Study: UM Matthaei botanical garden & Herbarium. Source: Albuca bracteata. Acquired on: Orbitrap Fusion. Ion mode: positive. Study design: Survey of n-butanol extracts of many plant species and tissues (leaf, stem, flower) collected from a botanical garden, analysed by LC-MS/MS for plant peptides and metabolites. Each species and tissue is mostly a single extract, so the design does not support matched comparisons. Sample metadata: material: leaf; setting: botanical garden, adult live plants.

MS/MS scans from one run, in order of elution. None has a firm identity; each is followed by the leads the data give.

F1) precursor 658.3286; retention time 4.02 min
85.0291 14 C4H5O2+
145.0499 7 C6H9O4+
212.1995 3
267.2593 3
298.2012 9 C16H28NO4+
301.8805 5
316.2128 19 C16H30NO5+
334.2223 100 C16H32NO6+
412.3778 3
496.2752 4 C22H42NO11+ loss of C6H10O5
614.3323 4
619.4751 4
658.3291 37 C28H52NO16+ (precursor)
Result: C28H52NO16+; most likely C28H51NO16 as [M+H]+. No structure assigned. Estimated probability 0.89.

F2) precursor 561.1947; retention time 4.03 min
131.0493 16 C9H7O+
161.0598 5 C10H9O2+
163.0753 10 C10H11O2+
185.0572 22 C10H10NaO2+
203.0528 4 C6H12NaO6+
204.2027 1
219.0629 6 C10H12NaO4+
239.9153 1
351.1515 1
353.0902 3
364.1136 2
381.1314 6 C20H22NaO6+ loss of C6H12O6
383.1468 5 C20H24NaO6+ loss of C6H10O6
515.1438 5
561.1945 100 C26H34NaO12+ (precursor)
Result: Tentatively COc1cc(C(O)C(CO)Oc2ccc(C=CCOC3OC(CO)C(O)C(O)C3O)cc2OC)ccc1O or a related isomer (C26H34O12, [M+Na]+). Estimated probability 0.51.
Structure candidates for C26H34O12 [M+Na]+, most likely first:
  COc1cc(C(O)C(CO)Oc2ccc(C=CCOC3OC(CO)C(O)C(O)C3O)cc2OC)ccc1O (0.14)
  COc1cc(C(OC2OC(CO)C(O)C(O)C2O)C(CO)Oc2ccc(C=CCO)cc2OC)ccc1O (0.05)
  none of these (0.81)

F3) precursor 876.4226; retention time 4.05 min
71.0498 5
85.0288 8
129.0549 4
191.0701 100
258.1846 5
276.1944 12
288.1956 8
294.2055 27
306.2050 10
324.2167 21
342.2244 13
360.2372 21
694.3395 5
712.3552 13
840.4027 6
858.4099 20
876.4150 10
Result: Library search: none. No formula scored well. Losses from the precursor: H2O to 858.4099. Fragments with one fitting formula: 85.0288 C4H5O2+, 71.0498 C4H7O+.

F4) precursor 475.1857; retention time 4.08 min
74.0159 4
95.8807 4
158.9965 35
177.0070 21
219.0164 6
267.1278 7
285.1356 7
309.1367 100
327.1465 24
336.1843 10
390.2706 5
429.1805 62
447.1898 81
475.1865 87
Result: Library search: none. No formula scored well. Losses from the precursor: CO to 447.1898, CH2O2 to 429.1805.

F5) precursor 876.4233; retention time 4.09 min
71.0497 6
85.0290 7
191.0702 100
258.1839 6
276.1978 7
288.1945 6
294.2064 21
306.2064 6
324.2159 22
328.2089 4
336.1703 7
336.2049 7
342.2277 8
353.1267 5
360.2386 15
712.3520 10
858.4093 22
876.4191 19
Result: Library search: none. No formula scored well. Fragments with one fitting formula: 85.0290 C4H5O2+, 71.0497 C4H7O+.

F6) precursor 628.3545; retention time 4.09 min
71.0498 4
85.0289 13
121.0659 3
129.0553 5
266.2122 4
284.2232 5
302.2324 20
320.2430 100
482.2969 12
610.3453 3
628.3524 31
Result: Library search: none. No formula scored well. Losses from the precursor: C6H10O4 to 482.2969. Fragments with one fitting formula: 129.0553 C6H9O3+, 85.0289 C4H5O2+.

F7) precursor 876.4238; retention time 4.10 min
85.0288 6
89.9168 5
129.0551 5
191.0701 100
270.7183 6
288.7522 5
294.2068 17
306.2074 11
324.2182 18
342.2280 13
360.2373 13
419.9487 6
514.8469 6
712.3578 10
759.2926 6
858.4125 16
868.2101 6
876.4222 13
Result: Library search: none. No formula scored well. Losses from the precursor: H2O to 858.4125. Fragments with one fitting formula: 129.0551 C6H9O3+, 85.0288 C4H5O2+.

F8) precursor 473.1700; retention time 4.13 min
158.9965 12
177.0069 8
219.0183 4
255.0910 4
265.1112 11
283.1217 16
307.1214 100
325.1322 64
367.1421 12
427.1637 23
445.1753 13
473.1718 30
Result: Reads as metal adduct ion. Estimated probability 0.50.

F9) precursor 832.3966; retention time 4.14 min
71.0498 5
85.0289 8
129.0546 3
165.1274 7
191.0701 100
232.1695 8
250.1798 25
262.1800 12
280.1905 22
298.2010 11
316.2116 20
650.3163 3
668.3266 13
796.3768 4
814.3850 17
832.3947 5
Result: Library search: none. No formula scored well. Losses from the precursor: H2O to 814.3850. Fragments with one fitting formula: 85.0289 C4H5O2+, 71.0498 C4H7O+.

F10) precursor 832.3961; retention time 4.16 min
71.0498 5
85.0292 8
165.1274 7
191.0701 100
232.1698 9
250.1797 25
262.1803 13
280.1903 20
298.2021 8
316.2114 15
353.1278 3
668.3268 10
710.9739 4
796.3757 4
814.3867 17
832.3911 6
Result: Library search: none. No formula scored well. Losses from the precursor: H2O to 814.3867. Fragments with one fitting formula: 165.1274 C11H17O+, 85.0292 C4H5O2+, 71.0498 C4H7O+.

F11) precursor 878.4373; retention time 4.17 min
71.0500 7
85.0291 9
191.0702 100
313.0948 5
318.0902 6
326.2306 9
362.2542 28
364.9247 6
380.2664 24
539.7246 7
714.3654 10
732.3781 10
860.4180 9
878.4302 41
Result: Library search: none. No formula scored well. Losses from the precursor: C6H10O4 to 732.3781. Fragments with one fitting formula: 85.0291 C4H5O2+, 71.0500 C4H7O+.

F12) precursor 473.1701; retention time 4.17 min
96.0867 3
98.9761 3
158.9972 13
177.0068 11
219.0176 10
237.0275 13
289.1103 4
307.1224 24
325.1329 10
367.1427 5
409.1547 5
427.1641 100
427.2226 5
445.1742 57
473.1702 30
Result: Reads as metal adduct ion. Estimated probability 0.50.

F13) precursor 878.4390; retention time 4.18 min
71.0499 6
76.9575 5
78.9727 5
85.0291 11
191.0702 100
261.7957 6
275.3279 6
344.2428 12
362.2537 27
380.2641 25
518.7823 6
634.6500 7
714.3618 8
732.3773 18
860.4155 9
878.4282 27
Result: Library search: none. No formula scored well. Fragments with one fitting formula: 85.0291 C4H5O2+, 71.0499 C4H7O+.

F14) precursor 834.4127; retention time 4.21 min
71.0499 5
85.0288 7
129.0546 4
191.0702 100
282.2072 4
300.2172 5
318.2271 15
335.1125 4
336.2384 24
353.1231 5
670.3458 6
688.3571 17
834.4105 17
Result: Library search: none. No formula scored well. Losses from the precursor: C6H10O4 to 688.3571. Fragments with one fitting formula: 85.0288 C4H5O2+.

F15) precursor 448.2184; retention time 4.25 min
57.0343 5 C3H5O+
71.0498 45 C4H7O+
75.0447 5 C3H7O2+
83.0497 5 C5H7O+
85.0290 100 C4H5O2+
97.0289 3
111.0444 6 C6H7O2+
127.0391 8 C6H7O3+
129.0547 76 C6H9O3+
145.0496 12 C6H9O4+
147.0652 33 C6H11O4+
163.0600 4
164.0917 11 C6H14NO4+
255.0865 3
Result: Tentatively CC1OC(OC2C(O)C(CO)OC(OCCc3ccccc3)C2O)C(O)C(O)C1O or a related isomer (C20H30O10, [M+NH4]+). Estimated probability 0.52.
Structure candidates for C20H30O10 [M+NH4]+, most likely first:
  2-Phenylethyl D-rutinoside, CC1OC(OCC2OC(OCCc3ccccc3)C(O)C(O)C2O)C(O)C(O)C1O (0.30)
  CC1OC(OC2C(O)C(CO)OC(OCCc3ccccc3)C2O)C(O)C(O)C1O (0.05)
  CC1OC(OC2C(OCCc3ccccc3)OC(CO)C(O)C2O)C(O)C(O)C1O (0.04)
  none of these (0.61)

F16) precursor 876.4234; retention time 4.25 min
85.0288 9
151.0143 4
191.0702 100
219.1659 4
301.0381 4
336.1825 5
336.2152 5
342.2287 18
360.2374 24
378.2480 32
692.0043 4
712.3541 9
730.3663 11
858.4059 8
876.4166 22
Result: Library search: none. No formula scored well. Losses from the precursor: C6H10O4 to 730.3663. Fragments with one fitting formula: 85.0288 C4H5O2+.

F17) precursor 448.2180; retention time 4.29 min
57.0343 4
71.0498 48 C4H7O+
75.0448 7 C3H7O2+
83.0497 5 C5H7O+
85.0289 100 C4H5O2+
111.0443 4 C6H7O2+
127.0391 7 C6H7O3+
129.0547 82 C6H9O3+
145.0495 13 C6H9O4+
147.0652 36 C6H11O4+
163.0598 4 C6H11O5+
164.0917 12 C6H14NO4+
309.1174 3
Result: Tentatively CC1OC(OC2C(O)C(CO)OC(OCCc3ccccc3)C2O)C(O)C(O)C1O or a related isomer (C20H30O10, [M+NH4]+). Class: Organooxygen compounds. Estimated probability 0.52.
Structure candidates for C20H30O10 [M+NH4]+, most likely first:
  2-Phenylethyl D-rutinoside, CC1OC(OCC2OC(OCCc3ccccc3)C(O)C(O)C2O)C(O)C(O)C1O (0.30)
  CC1OC(OC2C(O)C(CO)OC(OCCc3ccccc3)C2O)C(O)C(O)C1O (0.05)
  CC1OC(OC2C(OCCc3ccccc3)OC(CO)C(O)C2O)C(O)C(O)C1O (0.04)
  none of these (0.61)

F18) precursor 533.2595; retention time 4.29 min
107.0858 13 C8H11+
133.1012 100 C10H13+
135.0806 11 C9H11O+
137.0961 38 C9H13O+
147.1168 4 C11H15+
149.1323 11 C11H17+
163.1480 3
173.1321 6 C13H17+
191.1430 100 C13H19O+
209.1535 40 C13H21O2+
Result: Tentatively CC1=CC(=O)CC(C)(C)C1C=CC(C)OC1OC(CO)C(O)C(O)C1OC1OC(CO)C(O)C(O)C1O or a related isomer (C25H40O12, [M+H]+). Estimated probability 0.51.
Structure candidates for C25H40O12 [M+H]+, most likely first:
  CC1=CC(=O)CC(C)(C)C1C=CC(C)OC1OC(CO)C(O)C(O)C1OC1OC(CO)C(O)C(O)C1O (0.12)
  CC1=CC(=O)CC(C)(C)C1C=CC(C)OC1OC(COC2OC(CO)C(O)C(O)C2O)C(O)C(O)C1O (0.11)
  none of these (0.77)

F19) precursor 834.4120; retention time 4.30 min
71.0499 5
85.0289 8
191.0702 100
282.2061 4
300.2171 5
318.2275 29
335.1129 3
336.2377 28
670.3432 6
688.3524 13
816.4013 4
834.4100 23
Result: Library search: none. No formula scored well. Losses from the precursor: C6H10O4 to 688.3524. Fragments with one fitting formula: 85.0289 C4H5O2+.

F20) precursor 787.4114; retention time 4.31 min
85.0290 100 C4H5O2+
97.0289 31 C5H5O2+
109.0290 11 C6H5O2+
109.0650 21 C7H9O+
115.0757 14 C6H11O2+
127.0391 46 C6H7O3+
133.1011 11 C10H13+
145.0495 54 C6H9O4+
147.1172 10 C11H15+
167.1069 26 C10H15O2+
249.1636 14 C19H21+
267.1740 72 C19H23O+
283.1695 17 C19H23O2+
284.1762 11 C19H24O2+•
285.1849 53 C19H25O2+
301.1795 11 C19H25O3+
411.2855 9
463.3051 99 C27H43O6+
Result: C39H63O16+; most likely C39H62O16 as [M+H]+. No structure assigned. Class: Steroids and steroid derivatives. Estimated probability 0.82.

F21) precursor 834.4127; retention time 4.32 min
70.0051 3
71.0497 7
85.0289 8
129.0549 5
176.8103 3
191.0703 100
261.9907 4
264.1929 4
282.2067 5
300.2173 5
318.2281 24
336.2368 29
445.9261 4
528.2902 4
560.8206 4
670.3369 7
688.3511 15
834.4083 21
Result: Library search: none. No formula scored well. Fragments with one fitting formula: 129.0549 C6H9O3+, 85.0289 C4H5O2+, 71.0497 C4H7O+.

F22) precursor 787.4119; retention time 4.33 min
85.0290 100 C4H5O2+
97.0286 29 C5H5O2+
109.0652 25 C7H9O+
115.0756 21 C6H11O2+
127.0390 50 C6H7O3+
133.1013 21 C10H13+
145.0494 73 C6H9O4+
147.1171 22 C11H15+
151.0755 25 C9H11O2+
167.1070 36 C10H15O2+
169.0864 37 C9H13O3+
225.1642 18 C17H21+
249.1638 21 C19H21+
267.1740 99 C19H23O+
283.1711 27
285.1845 61 C19H25O2+
301.1792 31 C19H25O3+
463.3055 76 C27H43O6+
Result: C39H63O16+; most likely C39H62O16 as [M+H]+. No structure assigned. Class: Steroids and steroid derivatives. Estimated probability 0.81.

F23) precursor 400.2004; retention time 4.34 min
132.0655 11 C5H10NO3+
224.1999 7 C14H26NO+ loss of C2H8O7S
266.2109 9
284.2219 41
302.2325 100 C16H32NO4+ loss of H2O4S
320.2428 37 C16H34NO5+ loss of SO3
400.1988 23 C16H34NO8S+ (precursor)
Result: C16H34NO8S+; most likely C16H33NO8S as [M+H]+. No structure assigned. Estimated probability 0.86.

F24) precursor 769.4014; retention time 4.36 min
65.0493 3
66.0851 4
69.0341 4
85.0292 17 C4H5O2+
97.0294 6 C5H5O2+
127.0389 6 C6H7O3+
145.0498 9 C6H9O4+
264.3113 4
340.2054 5
367.6671 4
409.2751 7 C27H37O3+
427.2857 20 C27H39O4+
445.2941 100 C27H41O5+
746.8895 6
Result: C39H61O15+; most likely C39H60O15 as [M+H]+. No structure assigned. Class: Steroids and steroid derivatives. Estimated probability 0.73.
Structure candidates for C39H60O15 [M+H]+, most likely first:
  CC1COC2(CC1O)OC1CC3C4CC=C5CC(OC6OC(CO)C(OC7OC(CO)C(O)C(O)C7O)C(O)C6O)CCC5(C)C4CC(=O)C3(C)C1C2C (0.08)
  CC1COC2(OC3CC4C5CC=C6CC(OC7OC(CO)C(OC8OC(CO)C(O)C(O)C8O)C(O)C7O)CCC6(C)C5CC(=O)C4(C)C3C2C)C(O)C1 (0.03)
  none of these (0.89)

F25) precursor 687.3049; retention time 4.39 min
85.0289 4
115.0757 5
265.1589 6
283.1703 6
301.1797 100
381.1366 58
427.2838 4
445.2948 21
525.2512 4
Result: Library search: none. Candidate ion formulas, none certain: C33H51O13S+ (100% of fragment height). The first would be C33H50O13S as [M+H]+. If C33H51O13S+: peaks explained: 427.2838 C27H39O4+, 381.1366 C19H25O6S+, 301.1797 C19H25O3+, 283.1703 C19H23O2+, 265.1589 C19H21O+, 115.0757 C6H11O2+.
